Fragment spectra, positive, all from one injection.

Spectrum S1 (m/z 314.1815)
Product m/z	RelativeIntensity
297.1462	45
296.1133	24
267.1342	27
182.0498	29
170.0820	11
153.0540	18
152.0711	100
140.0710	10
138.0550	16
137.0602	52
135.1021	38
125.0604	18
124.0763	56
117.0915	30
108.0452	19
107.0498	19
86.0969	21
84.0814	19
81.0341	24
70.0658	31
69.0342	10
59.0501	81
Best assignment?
Ion formula probably C12H28NO8+. Estimated probability 0.58. Retention 3.0 min.
Peak formulas, by exact mass: 59.0501 C3H7O+; 69.0342 C4H5O+; 70.0658 C4H8N+; 81.0341 C5H5O+; 84.0814 C5H10N+; 86.0969 C5H12N+; 107.0498 C7H7O+; 108.0452 C6H6NO+; 117.0915 C6H13O2+; 124.0763 C7H10NO+; 125.0604 C7H9O2+; 135.1021 C6H15O3+; 137.0602 C8H9O2+; 138.0550 C7H8NO2+; 140.0710 C7H10NO2+; 152.0711 C8H10NO2+; 170.0820 C8H12NO3+

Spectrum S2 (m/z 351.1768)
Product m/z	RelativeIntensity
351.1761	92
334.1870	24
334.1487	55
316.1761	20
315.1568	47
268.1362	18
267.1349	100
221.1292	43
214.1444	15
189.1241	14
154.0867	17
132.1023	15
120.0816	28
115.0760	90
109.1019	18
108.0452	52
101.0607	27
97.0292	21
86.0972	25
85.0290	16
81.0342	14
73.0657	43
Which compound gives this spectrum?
Ion formula probably C14H27N2O8+. Estimated probability 0.58. Retention 3.2 min.
Peak formulas, by exact mass: 73.0657 C4H9O+; 81.0342 C5H5O+; 85.0290 C4H5O2+; 86.0972 C5H12N+; 97.0292 C5H5O2+; 101.0607 C5H9O2+; 108.0452 C6H6NO+; 109.1019 C8H13+; 115.0760 C6H11O2+; 120.0816 C8H10N+; 132.1023 C6H14NO2+; 154.0867 C8H12NO2+; 189.1241 C8H17N2O3+; 214.1444 C11H20NO3+; 221.1292 C12H17N2O2+; 267.1349 C13H19N2O4+ (CH8O4 lost); 315.1568 C14H23N2O6+ (2 H2O lost); 351.1761 C14H27N2O8+ precursor

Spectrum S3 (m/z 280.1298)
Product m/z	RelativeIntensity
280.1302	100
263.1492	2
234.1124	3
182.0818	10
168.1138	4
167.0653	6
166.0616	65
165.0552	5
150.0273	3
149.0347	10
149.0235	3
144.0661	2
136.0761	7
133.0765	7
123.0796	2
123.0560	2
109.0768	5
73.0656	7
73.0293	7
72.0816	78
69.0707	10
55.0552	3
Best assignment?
Ion formula probably C13H18N3O4+. Estimated probability 0.58. Retention 3.3 min.
Peak formulas, by exact mass: 55.0552 C4H7+; 69.0707 C5H9+; 72.0816 C4H10N+; 73.0293 C3H5O2+; 73.0656 C4H9O+; 109.0768 C6H9N2+; 133.0765 C8H9N2+; 136.0761 C8H10NO+; 149.0347 C7H5N2O2+; 165.0552 C9H9O3+; 166.0616 C7H8N3O2+; 168.1138 C8H14N3O+; 182.0818 C9H12NO3+ (C4H6N2O lost); 280.1302 C13H18N3O4+ precursor

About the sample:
Source: Cyrtopodium glutiniferum
MS platform: Q Exactive Plus
Preparation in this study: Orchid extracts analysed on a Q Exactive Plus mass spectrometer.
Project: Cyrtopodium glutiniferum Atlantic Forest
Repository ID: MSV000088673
